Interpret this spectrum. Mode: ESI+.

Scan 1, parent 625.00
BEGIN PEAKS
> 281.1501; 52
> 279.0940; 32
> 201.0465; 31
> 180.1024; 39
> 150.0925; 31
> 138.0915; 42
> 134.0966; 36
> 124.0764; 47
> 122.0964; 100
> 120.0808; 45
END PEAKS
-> Likely inorganic or metal-containing ion. A better scan would help confirm this. Estimated probability 0.78. RT 1.3 min.

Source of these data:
Source given for the study: cover crops
Study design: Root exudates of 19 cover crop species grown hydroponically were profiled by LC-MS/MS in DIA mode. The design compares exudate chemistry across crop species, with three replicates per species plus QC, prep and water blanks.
Material: root exudate
Setting: hydroponic
Method: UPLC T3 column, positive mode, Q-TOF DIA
Study: CoverCrop RootExudates LCMS/MS DIA
